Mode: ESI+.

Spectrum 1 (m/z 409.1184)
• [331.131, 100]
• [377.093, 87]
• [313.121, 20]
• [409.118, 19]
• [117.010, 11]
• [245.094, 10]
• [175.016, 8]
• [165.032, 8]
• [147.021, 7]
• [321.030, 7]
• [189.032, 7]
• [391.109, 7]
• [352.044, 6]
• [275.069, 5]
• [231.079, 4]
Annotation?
Likely metal adduct ion. Elutes at 256 s.

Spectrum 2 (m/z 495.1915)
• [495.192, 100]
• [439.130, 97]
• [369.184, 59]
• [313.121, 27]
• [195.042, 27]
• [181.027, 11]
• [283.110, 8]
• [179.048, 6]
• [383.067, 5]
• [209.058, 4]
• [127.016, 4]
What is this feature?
Losses from the precursor: C4H8 to 439.130. Tentative formulas, best first: C21H37O9P2+ 0.18. Elutes at 226 s.

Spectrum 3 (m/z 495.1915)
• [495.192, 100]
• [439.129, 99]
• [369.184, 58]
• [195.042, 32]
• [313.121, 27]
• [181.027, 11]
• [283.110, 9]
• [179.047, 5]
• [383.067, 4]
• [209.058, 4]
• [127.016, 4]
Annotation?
Losses from the precursor: C4H8 to 439.129. Tentative formulas, best first: C21H37O9P2+ 0.19. Elutes at 245 s.

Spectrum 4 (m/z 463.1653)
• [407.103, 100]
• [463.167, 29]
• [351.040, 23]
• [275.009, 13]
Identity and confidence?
Losses from the precursor: C4H8 to 407.103. Tentative formulas, best first: C21H27N4O6S+ 0.13. Elutes at 229 s.

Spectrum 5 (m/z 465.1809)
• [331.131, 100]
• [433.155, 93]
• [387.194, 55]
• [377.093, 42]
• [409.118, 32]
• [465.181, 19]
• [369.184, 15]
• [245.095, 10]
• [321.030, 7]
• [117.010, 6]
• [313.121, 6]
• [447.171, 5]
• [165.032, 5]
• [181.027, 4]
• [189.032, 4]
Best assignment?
Losses from the precursor: CH4O to 433.155, C4H8 to 409.118. Elutes at 253 s.

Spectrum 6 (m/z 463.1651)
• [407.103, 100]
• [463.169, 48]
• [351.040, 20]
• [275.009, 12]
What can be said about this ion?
Losses from the precursor: C4H8 to 407.103. Tentative formulas, best first: C21H27N4O6S+ 0.13. Elutes at 240 s.

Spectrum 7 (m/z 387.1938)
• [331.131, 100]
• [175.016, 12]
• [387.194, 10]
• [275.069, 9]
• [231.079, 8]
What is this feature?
Losses from the precursor: C4H8 to 331.131. Tentative formulas, best first: C19H32O6P+ 0.29; C18H31N2O5S+ 0.09. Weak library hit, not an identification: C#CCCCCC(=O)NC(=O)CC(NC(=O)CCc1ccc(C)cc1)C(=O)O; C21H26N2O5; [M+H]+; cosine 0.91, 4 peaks. Elutes at 248 s.

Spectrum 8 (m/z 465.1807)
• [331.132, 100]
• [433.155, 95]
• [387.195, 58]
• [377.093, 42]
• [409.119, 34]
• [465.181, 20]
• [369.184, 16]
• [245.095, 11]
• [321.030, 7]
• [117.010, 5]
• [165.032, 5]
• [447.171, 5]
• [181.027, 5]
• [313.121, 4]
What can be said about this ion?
Losses from the precursor: CH4O to 433.155, C4H8 to 409.119. Tentative formulas, best first: C21H29N4O6S+ 0.17. Elutes at 244 s.

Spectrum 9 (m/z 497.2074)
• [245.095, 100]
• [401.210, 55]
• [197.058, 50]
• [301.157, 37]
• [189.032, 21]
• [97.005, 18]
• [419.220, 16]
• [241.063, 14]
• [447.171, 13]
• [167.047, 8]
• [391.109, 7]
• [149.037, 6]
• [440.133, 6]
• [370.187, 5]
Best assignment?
Tentative composition C21H39O9P2+. Elutes at 254 s.
Peaks: 447.171 = C20H33O7P2+ (loss of CH6O2) | 401.210 = C20H34O6P+ (loss of CH5O3P) | 301.157 = C15H26O4P+ | 189.032 = C7H10O4P+ | 167.047 = C5H12O4P+ | 149.037 = C5H10O3P+ | 97.005 = CH6O3P+

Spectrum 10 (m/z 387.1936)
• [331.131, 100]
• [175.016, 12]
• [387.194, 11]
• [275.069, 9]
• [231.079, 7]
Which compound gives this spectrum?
Losses from the precursor: C4H8 to 331.131. Tentative formulas, best first: C19H32O6P+ 0.31. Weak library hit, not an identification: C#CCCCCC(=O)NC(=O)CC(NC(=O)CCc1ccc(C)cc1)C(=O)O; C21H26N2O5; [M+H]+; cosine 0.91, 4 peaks. Elutes at 238 s.

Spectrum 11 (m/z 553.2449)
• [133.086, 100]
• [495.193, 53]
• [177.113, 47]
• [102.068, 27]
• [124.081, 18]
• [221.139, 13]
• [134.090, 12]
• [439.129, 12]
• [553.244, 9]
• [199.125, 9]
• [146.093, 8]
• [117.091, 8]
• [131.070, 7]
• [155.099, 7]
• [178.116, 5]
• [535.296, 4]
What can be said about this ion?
Tentative composition C29H38NaO9+. This scan alone may not settle the call. Elutes at 249 s.
Peaks: 553.244 = precursor | 221.139 = C10H21O5+ | 177.113 = C8H17O4+ | 133.086 = C6H13O3+ | 131.070 = C6H11O3+ | 117.091 = C6H13O2+

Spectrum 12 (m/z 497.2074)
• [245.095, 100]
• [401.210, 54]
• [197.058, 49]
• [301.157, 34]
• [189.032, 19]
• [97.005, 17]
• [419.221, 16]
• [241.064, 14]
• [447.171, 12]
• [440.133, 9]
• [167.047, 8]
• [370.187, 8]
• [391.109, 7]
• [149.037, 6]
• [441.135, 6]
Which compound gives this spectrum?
Tentative composition C21H39O9P2+. Elutes at 236 s.
Peaks: 447.171 = C20H33O7P2+ (loss of CH6O2) | 401.210 = C20H34O6P+ (loss of CH5O3P) | 301.157 = C15H26O4P+ | 167.047 = C5H12O4P+ | 149.037 = C5H10O3P+ | 97.005 = CH6O3P+

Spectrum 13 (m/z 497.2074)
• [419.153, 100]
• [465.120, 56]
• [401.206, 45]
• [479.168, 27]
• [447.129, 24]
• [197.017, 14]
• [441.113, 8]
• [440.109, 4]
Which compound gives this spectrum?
Tentative composition C25H30ClN6O3+. This scan alone may not settle the call. Elutes at 254 s.

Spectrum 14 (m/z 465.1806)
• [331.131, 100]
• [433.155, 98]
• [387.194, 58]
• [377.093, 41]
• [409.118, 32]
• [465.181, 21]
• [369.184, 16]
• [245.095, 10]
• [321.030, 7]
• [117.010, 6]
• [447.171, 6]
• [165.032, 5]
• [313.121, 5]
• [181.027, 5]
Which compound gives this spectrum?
Losses from the precursor: CH4O to 433.155, C4H8 to 409.118. Tentative formulas, best first: C21H29N4O6S+ 0.17. Elutes at 235 s.

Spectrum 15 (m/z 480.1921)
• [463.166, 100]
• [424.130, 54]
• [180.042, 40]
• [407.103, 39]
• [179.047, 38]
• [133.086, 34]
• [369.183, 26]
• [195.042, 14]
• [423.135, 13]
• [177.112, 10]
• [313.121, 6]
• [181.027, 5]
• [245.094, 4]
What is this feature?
Losses from the precursor: NH3 to 463.166, C4H8 to 424.130. Tentative formulas, best first: C29H26N3O4+ 0.48. Elutes at 243 s.

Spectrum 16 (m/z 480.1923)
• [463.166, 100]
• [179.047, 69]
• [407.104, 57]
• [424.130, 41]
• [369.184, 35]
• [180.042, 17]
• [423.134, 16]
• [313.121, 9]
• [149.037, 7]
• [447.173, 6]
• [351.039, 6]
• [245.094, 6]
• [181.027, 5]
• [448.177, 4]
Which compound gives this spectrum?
Losses from the precursor: NH3 to 463.166, C4H8 to 424.130. Tentative formulas, best first: C29H26N3O4+ 0.48; C24H31N3NaO4S+ 0.17. Elutes at 256 s.

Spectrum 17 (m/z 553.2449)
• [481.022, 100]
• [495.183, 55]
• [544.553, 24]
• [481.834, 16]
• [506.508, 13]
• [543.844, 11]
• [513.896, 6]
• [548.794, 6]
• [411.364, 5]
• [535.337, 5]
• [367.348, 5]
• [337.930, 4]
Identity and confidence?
Tentative composition C29H38NaO9+. This scan alone may not settle the call. Some main peaks are unassigned, so the spectrum may be mixed. Elutes at 250 s.

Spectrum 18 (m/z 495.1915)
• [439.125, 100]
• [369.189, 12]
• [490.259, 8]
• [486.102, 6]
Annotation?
Tentative formulas, best first: C21H37O9P2+ 0.19. Elutes at 226 s.

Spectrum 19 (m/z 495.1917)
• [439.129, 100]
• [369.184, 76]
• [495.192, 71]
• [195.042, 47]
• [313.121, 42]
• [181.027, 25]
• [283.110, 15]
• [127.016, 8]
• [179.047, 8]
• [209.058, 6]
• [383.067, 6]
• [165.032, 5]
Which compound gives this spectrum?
Losses from the precursor: C4H8 to 439.129. Tentative formulas, best first: C21H37O9P2+ 0.16. Elutes at 254 s.

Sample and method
Species: Homo sapiens
Mass spectrometer: LTQ Velos ETD
Preparation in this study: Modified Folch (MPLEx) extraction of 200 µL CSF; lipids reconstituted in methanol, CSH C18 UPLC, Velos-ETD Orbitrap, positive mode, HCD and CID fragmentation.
Material: cerebrospinal fluid
Clinical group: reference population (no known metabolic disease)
Method: lipidomics LC-MS/MS positive mode
Title: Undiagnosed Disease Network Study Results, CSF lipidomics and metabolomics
